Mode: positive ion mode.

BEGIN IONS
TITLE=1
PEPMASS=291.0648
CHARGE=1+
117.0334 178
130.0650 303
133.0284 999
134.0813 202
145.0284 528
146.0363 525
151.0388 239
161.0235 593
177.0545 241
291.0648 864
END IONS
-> Probably not a sample metabolite as such: calcium adduct ion, CaC12H15N2O4+. Estimated probability 0.55. Retention time: 163 s.

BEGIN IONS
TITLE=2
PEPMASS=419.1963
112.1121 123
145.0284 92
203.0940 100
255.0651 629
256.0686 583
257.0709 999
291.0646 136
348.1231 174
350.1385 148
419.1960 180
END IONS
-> Tentative composition C25H27N2O4+. This ion alone may not settle the call. Estimated probability 0.56. Retention time: 164 s.
Peaks:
- m/z 419.1960 precursor
- m/z 350.1385 C21H20NO4+ (C4H7N lost)
- m/z 348.1231 C21H18NO4+ (C4H9N lost)
- m/z 291.0646 C18H11O4+
- m/z 257.0709 C17H9N2O+
- m/z 255.0651 C15H11O4+
- m/z 203.0940 C12H13NO2+•
- m/z 145.0284 C9H5O2+
- m/z 112.1121 C7H14N+

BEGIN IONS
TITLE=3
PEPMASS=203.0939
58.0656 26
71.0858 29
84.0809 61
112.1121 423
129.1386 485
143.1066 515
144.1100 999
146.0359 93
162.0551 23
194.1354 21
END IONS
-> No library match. Formula: undetermined. Fragments with one fitting formula: 112.1121 C7H14N+, 84.0809 C5H10N+. Retention time: 164 s.

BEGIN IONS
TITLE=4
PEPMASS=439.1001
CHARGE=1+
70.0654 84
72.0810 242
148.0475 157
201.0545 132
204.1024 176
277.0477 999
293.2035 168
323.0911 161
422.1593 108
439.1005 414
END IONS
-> C21H20NaO9+; most likely C21H20O9 as [M+Na]+. No structure assigned. Estimated probability 0.70. Retention time: 166 s.
Candidates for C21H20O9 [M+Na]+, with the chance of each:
- Daidzin, O=c1c(-c2ccc(O)cc2)coc2cc(OC3OC(CO)C(O)C(O)C3O)ccc12, p=23%
- none of these, p=77%
Peaks:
- m/z 439.1005 precursor
- m/z 323.0911 C19H15O5+
- m/z 277.0477 C15H10NaO4+
- m/z 201.0545 C12H9O3+

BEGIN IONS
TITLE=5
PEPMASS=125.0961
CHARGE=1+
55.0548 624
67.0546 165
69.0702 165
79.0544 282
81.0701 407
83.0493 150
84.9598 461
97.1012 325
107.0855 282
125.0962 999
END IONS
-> C8H13O+; most likely C8H12O as [M+H]+. No structure assigned. Estimated probability 0.78. Retention time: 168 s.
Peaks:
- m/z 125.0962 precursor
- m/z 107.0855 C8H11+ (H2O lost)
- m/z 97.1012 C7H13+ (CO lost)
- m/z 83.0493 C5H7O+ (C3H6 lost)
- m/z 81.0701 C6H9+ (C2H4O lost)
- m/z 79.0544 C6H7+ (C2H6O lost)
- m/z 69.0702 C5H9+ (C3H4O lost)
- m/z 67.0546 C5H7+ (C3H6O lost)
- m/z 55.0548 C4H7+ (C4H6O lost)

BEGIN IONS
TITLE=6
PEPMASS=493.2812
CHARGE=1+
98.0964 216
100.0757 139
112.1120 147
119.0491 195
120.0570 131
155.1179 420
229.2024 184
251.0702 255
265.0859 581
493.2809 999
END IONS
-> Tentatively O=C1C2c3cc(ccc3OC2c2ccc(O)cc2)C2CC(O)=NCCCN1CCCCNCCCN2 or a related isomer (C28H36N4O4, [M+H]+). Estimated probability 0.52. Retention time: 170 s.
Candidates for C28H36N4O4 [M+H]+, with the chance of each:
- O=C1C2c3cc(ccc3OC2c2ccc(O)cc2)C2CC(O)=NCCCN1CCCCNCCCN2, p=35%
- O=C1CC2NCCCNCCCCN(CCCN1)C(=O)C=Cc1ccc(O)c(c1)Oc1ccc2cc1, p=12%
- O=C1CC2NCCCNCCCCN(CCCN1)C(=O)C1c3c(cccc32)OC1c1ccc(O)cc1, p=11%
- O=C1CC2NCCCCNCCCN(CCCN1)C(=O)C1c3cc2ccc3OC1c1ccc(O)cc1, p=6%
- none of these, p=36%
Peaks:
- m/z 493.2809 precursor
- m/z 265.0859 C17H13O3+
- m/z 251.0702 C16H11O3+
- m/z 229.2024 C11H25N4O+
- m/z 155.1179 C8H15N2O+
- m/z 120.0570 C8H8O+•
- m/z 119.0491 C8H7O+
- m/z 112.1120 C7H14N+
- m/z 100.0757 C5H10NO+
- m/z 98.0964 C6H12N+

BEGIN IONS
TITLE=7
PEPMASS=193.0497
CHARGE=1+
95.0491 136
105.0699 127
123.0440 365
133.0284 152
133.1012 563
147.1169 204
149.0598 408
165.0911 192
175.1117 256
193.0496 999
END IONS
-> Composition C10H9O4+; not identified further. Retention time: 171 s.

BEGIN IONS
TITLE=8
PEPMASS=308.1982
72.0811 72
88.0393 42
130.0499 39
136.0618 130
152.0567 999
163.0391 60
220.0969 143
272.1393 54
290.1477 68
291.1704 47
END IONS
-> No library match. Formula: undetermined. Fragments with one fitting formula: 72.0811 C4H10N+. Retention time: 173 s.

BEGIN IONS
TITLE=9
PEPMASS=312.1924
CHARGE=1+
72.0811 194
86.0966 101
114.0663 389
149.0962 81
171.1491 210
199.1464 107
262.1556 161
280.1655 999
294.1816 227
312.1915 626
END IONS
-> Tentative composition C15H26N3O4+. Estimated probability 0.81. Retention time: 174 s.
Peaks:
- m/z 312.1915 precursor
- m/z 294.1816 C15H24N3O3+ (H2O lost)
- m/z 280.1655 C14H22N3O3+ (CH4O lost)
- m/z 262.1556 C14H20N3O2+ (CH6O2 lost)
- m/z 171.1491 C9H19N2O+
- m/z 149.0962 C10H13O+
- m/z 114.0663 C4H8N3O+
- m/z 86.0966 C5H12N+
- m/z 72.0811 C4H10N+

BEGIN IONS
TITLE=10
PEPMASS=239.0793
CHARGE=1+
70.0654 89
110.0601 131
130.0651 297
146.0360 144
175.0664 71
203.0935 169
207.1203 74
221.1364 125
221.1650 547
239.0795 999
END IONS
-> Composition C12H12N2NaO2+; not identified further. This ion alone may not settle the call. Retention time: 175 s.

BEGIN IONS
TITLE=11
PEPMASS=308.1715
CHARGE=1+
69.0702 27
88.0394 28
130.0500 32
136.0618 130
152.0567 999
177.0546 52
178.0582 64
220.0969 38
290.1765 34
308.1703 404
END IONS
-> Tentative composition C14H22N5O3+. This ion alone may not settle the call. Estimated probability 0.55. Retention time: 175 s.
Peaks:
- m/z 308.1703 precursor
- m/z 177.0546 C10H9O3+
- m/z 152.0567 C5H6N5O+
- m/z 136.0618 C5H6N5+

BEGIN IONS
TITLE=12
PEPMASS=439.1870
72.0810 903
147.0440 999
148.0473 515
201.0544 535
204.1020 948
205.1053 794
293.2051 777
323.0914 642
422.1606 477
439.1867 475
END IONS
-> C24H27N2O6+; most likely C24H26N2O6 as [M+H]+. No structure assigned. This scan alone may not settle the call. Estimated probability 0.74. Retention time: 177 s.
Peaks:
- m/z 439.1867 precursor
- m/z 422.1606 C24H24NO6+ (NH3 lost)
- m/z 323.0914 C19H15O5+
- m/z 204.1020 C12H14NO2+
- m/z 201.0544 C12H9O3+
- m/z 147.0440 C9H7O2+
- m/z 72.0810 C4H10N+

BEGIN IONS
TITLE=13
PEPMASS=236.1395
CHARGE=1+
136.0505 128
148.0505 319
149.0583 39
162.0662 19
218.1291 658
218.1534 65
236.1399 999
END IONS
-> [M+H]+ of C12H17N3O2; best candidate, uncertain: 3,N4-Hydroxy-epoxyoctenal-cytosine, CCCCCC(O)c1cnc2cc[nH]c(=O)n12. Estimated probability 0.60. Retention time: 180 s.
Candidates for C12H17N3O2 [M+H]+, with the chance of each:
- 3,N4-Hydroxy-epoxyoctenal-cytosine, CCCCCC(O)c1cnc2cc[nH]c(=O)n12, p=60%
- CCC(CO)CCc1c[nH]c2c(=O)[nH]cnc12, p=9%
- CCC(O)CCCc1c[nH]c2c(=O)[nH]cnc12, p=6%
- none of these, p=25%
Peaks:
- m/z 236.1399 precursor
- m/z 218.1291 C12H16N3O+ (H2O lost)
- m/z 148.0505 C7H6N3O+ (C5H12O lost)
- m/z 136.0505 C6H6N3O+

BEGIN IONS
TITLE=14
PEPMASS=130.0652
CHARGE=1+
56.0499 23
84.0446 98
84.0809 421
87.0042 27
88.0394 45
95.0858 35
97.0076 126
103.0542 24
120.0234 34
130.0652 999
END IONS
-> Tentative composition C9H8N+. This scan alone may not settle the call. Retention time: 181 s.

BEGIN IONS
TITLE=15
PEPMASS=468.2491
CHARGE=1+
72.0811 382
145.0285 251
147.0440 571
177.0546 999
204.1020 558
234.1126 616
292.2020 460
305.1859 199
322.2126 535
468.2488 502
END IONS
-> Tentatively COc1cc(C=CC(=O)NCCCNCCCCNC(=O)C=Cc2ccc(O)cc2)ccc1O or a related isomer (C26H33N3O5, [M+H]+). Estimated probability 0.52. Retention time: 182 s.
Candidates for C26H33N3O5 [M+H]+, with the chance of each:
- COc1cc(C=CC(=O)N(CCCCN)CCCNC(=O)C=Cc2ccc(O)cc2)ccc1O, p=18%
- COc1cc(C=CC(=O)NCCCN(CCCCN)C(=O)C=Cc2ccc(O)cc2)ccc1O, p=10%
- COc1cc(C=CC(=O)NCCCCNCCCNC(=O)C=Cc2ccc(O)cc2)ccc1O, p=4%
- COc1cc(C=CC(=O)NCCCNCCCCNC(=O)C=Cc2ccc(O)cc2)ccc1O, p=4%
- none of these, p=64%
Peaks:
- m/z 468.2488 precursor
- m/z 322.2126 C17H28N3O3+
- m/z 305.1859 C17H25N2O3+
- m/z 292.2020 C16H26N3O2+
- m/z 234.1126 C13H16NO3+
- m/z 204.1020 C12H14NO2+
- m/z 177.0546 C10H9O3+
- m/z 147.0440 C9H7O2+
- m/z 145.0285 C9H5O2+
- m/z 72.0811 C4H10N+

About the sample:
Source given for the study: environmental samples
Instrument: Q Exactive
Method: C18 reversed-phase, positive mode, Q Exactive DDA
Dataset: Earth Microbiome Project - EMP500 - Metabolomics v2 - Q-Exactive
